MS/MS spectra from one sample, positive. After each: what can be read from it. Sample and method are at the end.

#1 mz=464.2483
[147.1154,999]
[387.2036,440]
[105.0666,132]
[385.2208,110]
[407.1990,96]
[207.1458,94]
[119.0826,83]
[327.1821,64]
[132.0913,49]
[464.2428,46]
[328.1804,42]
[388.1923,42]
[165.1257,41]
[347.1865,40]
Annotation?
Ion formula probably C21H38NO10+. A better scan would help confirm this. Elutes at 298 s.

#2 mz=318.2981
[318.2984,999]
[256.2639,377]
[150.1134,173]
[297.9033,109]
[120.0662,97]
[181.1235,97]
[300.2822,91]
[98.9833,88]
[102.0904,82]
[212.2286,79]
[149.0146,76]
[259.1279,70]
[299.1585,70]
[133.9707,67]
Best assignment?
Ion formula probably C18H40NO3+. A better scan would help confirm this. Elutes at 299 s.

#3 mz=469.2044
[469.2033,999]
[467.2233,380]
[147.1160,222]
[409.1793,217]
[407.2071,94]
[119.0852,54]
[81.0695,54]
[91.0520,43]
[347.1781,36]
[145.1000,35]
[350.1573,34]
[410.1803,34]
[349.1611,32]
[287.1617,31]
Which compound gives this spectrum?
Ion formula probably C21H34NaO10+. A better scan would help confirm this. Elutes at 299 s.

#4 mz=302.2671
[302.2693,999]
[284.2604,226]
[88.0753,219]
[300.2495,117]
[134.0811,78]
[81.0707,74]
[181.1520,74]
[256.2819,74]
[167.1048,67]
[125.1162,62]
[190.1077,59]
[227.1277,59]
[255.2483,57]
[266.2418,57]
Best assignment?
Ion formula probably C17H36NO3+. A better scan would help confirm this. Elutes at 299 s.

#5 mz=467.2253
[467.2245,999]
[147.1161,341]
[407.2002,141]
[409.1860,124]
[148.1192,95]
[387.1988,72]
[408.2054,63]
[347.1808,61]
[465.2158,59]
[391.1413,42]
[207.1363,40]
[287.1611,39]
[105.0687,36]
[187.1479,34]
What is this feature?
Ion formula probably C22H36NaO9+. A better scan would help confirm this. Elutes at 300 s.
Peak assignments: 105.0687 C8H9+; 147.1161 C11H15+; 187.1479 C14H19+; 287.1611 C16H24NaO3+; 347.1808 C18H28NaO5+; 467.2245 precursor

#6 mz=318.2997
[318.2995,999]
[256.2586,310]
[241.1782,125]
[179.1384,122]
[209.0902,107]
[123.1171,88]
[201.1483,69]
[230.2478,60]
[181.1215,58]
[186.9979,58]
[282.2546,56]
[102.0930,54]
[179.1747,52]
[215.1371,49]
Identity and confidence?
Ion formula probably C18H40NO3+. Elutes at 300 s.

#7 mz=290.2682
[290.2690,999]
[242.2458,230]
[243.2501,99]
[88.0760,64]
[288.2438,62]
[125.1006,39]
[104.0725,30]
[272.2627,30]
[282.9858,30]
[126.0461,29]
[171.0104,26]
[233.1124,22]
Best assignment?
Composition C16H36NO3+; not identified further. A better scan would help confirm this. Elutes at 301 s.

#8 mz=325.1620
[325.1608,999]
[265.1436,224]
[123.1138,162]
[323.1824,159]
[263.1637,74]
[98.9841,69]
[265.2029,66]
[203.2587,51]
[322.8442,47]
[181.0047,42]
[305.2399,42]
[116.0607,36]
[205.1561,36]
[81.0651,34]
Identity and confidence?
Ion formula probably C15H26NaO6+. Elutes at 301 s.

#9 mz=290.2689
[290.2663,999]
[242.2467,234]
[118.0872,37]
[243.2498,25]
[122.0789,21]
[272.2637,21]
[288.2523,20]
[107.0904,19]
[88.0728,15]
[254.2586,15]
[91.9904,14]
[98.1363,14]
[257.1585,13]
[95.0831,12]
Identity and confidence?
Likely formula C16H35NO3 ([M+H]+, ion C16H36NO3+). A better scan would help confirm this. Elutes at 302 s.
Peak assignments: 242.2467 C15H32NO+; 290.2663 precursor

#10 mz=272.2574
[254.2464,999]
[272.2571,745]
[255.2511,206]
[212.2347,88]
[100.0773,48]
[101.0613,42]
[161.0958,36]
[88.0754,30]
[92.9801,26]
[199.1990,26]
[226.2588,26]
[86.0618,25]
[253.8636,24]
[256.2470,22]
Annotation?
Ion formula probably C16H34NO2+. A better scan would help confirm this. Elutes at 304 s.
Possible structures for C16H33NO2 [M+H]+ (probability): 3-dehydrohexadecasphinganine, CCCCCCCCCCCCCC(=O)C(N)CO, p=0.06; something else, p=0.94
Peak assignments: 254.2464 C16H32NO+; 272.2571 precursor

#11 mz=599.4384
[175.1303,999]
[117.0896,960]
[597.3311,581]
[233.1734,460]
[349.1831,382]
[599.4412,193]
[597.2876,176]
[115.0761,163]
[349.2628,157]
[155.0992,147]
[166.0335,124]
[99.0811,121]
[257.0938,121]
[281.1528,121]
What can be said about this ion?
Ion formula probably C30H63O11+. Elutes at 305 s.

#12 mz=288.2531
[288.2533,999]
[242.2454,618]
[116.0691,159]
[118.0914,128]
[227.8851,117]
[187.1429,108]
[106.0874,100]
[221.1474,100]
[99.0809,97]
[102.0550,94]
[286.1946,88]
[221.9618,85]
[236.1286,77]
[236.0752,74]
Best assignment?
Ion formula probably C16H34NO3+. A better scan would help confirm this. Elutes at 305 s.

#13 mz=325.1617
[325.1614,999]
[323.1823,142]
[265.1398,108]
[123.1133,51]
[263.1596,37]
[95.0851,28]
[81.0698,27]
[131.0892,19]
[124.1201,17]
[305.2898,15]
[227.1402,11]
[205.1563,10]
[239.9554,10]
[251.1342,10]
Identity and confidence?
Likely formula C15H26O6 ([M+Na]+, ion C15H26NaO6+). Elutes at 305 s.
Possible structures for C15H26O6 [M+Na]+ (probability): 2,2-bis(acetyloxymethyl)heptyl acetate, CCCCCC(COC(C)=O)(COC(C)=O)COC(C)=O, p=0.08; (3,6-diacetyloxy-2,4-dimethylheptyl) acetate, CC(=O)OCC(C)C(OC(C)=O)C(C)CC(C)OC(C)=O, p=0.08; something else, p=0.84
Peak assignments: 81.0698 C6H9+; 95.0851 C7H11+; 205.1563 C12H22NaO+; 263.1596 C14H24NaO3+; 265.1398 C13H22NaO4+; 325.1614 precursor

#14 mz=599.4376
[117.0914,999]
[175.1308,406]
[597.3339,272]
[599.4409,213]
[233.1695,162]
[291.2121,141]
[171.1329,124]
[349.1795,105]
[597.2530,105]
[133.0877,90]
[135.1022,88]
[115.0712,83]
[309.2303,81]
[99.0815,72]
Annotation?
Tentatively PPG (10), CC(O)COC(C)COC(C)COC(C)COC(C)COC(C)COC(C)COC(C)COC(C)COC(C)CO (C30H62O11, [M+H]+). Elutes at 306 s.

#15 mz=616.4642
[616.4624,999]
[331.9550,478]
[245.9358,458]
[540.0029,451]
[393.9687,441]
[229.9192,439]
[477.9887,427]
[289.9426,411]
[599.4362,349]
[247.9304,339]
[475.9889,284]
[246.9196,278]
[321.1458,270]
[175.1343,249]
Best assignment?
Ion formula probably C30H66NO11+. A better scan would help confirm this. Some main peaks are unassigned, so the spectrum may be mixed. Elutes at 306 s.

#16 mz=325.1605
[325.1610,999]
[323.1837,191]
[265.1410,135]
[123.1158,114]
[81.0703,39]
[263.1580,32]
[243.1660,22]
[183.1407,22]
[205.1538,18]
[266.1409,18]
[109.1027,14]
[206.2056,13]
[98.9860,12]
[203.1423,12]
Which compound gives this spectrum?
Ion formula probably C15H26NaO6+. A better scan would help confirm this. Elutes at 306 s.
Peak assignments: 81.0703 C6H9+; 123.1158 C9H15+; 203.1423 C14H19O+; 265.1410 C13H22NaO4+; 325.1610 precursor

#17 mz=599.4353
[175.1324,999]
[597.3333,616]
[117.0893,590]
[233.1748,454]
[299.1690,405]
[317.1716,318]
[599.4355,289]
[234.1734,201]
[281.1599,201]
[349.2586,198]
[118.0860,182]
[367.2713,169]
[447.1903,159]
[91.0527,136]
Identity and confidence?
Tentatively PPG (10), CC(O)COC(C)COC(C)COC(C)COC(C)COC(C)COC(C)COC(C)COC(C)COC(C)CO (C30H62O11, [M+H]+). Elutes at 306 s.

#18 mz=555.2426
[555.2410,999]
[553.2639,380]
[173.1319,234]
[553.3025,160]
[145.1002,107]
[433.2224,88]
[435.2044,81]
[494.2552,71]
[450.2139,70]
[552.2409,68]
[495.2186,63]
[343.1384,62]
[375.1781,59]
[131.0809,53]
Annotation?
Ion formula probably C25H40NaO12+. A better scan would help confirm this. Elutes at 309 s.

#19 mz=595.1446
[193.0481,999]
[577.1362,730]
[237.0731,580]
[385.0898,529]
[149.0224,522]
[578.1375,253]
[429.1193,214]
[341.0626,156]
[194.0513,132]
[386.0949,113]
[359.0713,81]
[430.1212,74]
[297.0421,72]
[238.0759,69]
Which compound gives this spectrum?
Tentatively O=C(O)c1ccc(C(=O)OCCOC(=O)c2ccc(C(=O)OCCOC(=O)c3ccc(C(=O)OCCO)cc3)cc2)cc1 (C30H26O13, [M+H]+). Elutes at 310 s.
Possible structures for C30H26O13 [M+H]+ (probability): O=C(O)c1ccc(C(=O)OCCOC(=O)c2ccc(C(=O)OCCOC(=O)c3ccc(C(=O)OCCO)cc3)cc2)cc1, p=0.60; something else, p=0.40
Peak assignments: 149.0224 C8H5O3+; 193.0481 C10H9O4+; 341.0626 C18H13O7+; 385.0898 C20H17O8+; 429.1193 C22H21O9+; 577.1362 C30H25O12+

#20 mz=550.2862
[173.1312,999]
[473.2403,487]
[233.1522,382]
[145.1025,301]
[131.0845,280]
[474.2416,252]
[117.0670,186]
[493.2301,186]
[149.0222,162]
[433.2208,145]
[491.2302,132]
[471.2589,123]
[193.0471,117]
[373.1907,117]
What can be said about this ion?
Ion formula probably C25H44NO12+. A better scan would help confirm this. Elutes at 310 s.
Peak assignments: 131.0845 C10H11+; 149.0222 C8H5O3+; 173.1312 C13H17+; 233.1522 C15H21O2+; 433.2208 C24H33O7+; 471.2589 C24H39O9+

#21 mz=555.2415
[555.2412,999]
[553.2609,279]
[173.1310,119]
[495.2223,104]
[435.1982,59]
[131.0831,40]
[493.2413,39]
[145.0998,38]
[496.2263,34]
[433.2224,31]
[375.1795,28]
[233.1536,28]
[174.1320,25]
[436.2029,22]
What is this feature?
Ion formula probably C25H40NaO12+. This ion alone may not settle the call. Elutes at 311 s.
Peak assignments: 173.1310 C13H17+; 233.1536 C15H21O2+; 375.1795 C19H28NaO6+; 433.2224 C24H33O7+; 493.2413 C24H38NaO9+; 555.2412 precursor

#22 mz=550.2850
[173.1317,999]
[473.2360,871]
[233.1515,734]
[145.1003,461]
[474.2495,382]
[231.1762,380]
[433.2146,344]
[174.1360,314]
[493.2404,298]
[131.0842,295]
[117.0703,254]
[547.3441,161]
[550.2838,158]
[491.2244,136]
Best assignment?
Ion formula probably C25H44NO12+. A better scan would help confirm this. Elutes at 311 s.

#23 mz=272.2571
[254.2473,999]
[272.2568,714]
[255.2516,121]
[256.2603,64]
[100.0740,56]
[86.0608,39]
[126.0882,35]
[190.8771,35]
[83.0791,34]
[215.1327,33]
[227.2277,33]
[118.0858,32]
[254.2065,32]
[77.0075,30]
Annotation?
Ion formula probably C16H34NO2+. A better scan would help confirm this. Elutes at 311 s.
Peak assignments: 254.2473 C16H32NO+; 272.2568 precursor

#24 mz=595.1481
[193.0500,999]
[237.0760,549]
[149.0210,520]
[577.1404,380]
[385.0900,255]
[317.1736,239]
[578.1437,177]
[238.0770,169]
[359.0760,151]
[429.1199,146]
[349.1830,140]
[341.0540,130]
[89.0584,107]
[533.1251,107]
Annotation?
Ion formula probably C30H27O13+. A better scan would help confirm this. Elutes at 311 s.
Possible structures for C30H26O13 [M+H]+ (probability): O=C(O)c1ccc(C(=O)OCCOC(=O)c2ccc(C(=O)OCCOC(=O)c3ccc(C(=O)OCCO)cc3)cc2)cc1, p=0.35; O=C(O)c1ccc(C(=O)OCCOCCOCCOC(=O)c2ccc(C(=O)OC(=O)c3cccc(C(=O)O)c3)cc2)cc1, p=0.03; something else, p=0.62
Peak assignments: 193.0500 C10H9O4+; 237.0760 C12H13O5+; 359.0760 C18H15O8+; 385.0900 C20H17O8+; 429.1199 C22H21O9+

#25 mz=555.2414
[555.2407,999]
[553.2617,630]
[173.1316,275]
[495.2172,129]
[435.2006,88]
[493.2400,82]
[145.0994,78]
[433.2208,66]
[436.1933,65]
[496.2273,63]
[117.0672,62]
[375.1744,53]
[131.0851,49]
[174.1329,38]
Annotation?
Ion formula probably C25H40NaO12+. This ion alone may not settle the call. Elutes at 312 s.
Peak assignments: 131.0851 C10H11+; 173.1316 C13H17+; 493.2400 C24H38NaO9+; 495.2172 C23H36NaO10+; 555.2407 precursor

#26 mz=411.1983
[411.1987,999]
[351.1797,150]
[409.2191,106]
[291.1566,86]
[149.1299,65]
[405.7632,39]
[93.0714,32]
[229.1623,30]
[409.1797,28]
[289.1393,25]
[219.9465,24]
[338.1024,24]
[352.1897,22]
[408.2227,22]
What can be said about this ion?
Ion formula probably C19H32NaO8+. Elutes at 313 s.

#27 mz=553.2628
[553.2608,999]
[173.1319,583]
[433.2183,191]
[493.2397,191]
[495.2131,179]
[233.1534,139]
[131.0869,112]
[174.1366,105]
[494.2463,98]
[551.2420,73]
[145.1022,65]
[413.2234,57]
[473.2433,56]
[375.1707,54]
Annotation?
Ion formula probably C26H42NaO11+. A better scan would help confirm this. Elutes at 313 s.
Peak assignments: 173.1319 C13H17+; 233.1534 C15H21O2+; 493.2397 C24H38NaO9+; 494.2463 C24H39NaO9+•; 553.2608 precursor

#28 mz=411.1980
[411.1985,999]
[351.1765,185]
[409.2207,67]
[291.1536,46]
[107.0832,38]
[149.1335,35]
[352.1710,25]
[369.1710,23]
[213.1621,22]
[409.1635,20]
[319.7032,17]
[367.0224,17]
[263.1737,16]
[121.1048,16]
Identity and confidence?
Ion formula probably C19H32NaO8+. Elutes at 313 s.
Peak assignments: 351.1765 C17H28NaO6+; 411.1985 precursor

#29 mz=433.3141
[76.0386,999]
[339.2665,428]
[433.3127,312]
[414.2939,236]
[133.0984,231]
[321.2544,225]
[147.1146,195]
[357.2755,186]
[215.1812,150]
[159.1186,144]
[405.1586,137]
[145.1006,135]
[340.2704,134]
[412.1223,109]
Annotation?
By mass alone: 145.1006 C11H13+, 76.0386 C2H6NO2+. Elutes at 314 s.

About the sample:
Species: Homo sapiens
MS platform: maXis
Study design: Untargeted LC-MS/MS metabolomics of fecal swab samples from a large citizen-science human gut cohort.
Clinical group: unhealthy (not otherwise specified)
Material: feces
Extract: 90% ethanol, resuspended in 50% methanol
Study: AmericanGut3K dataset
MassIVE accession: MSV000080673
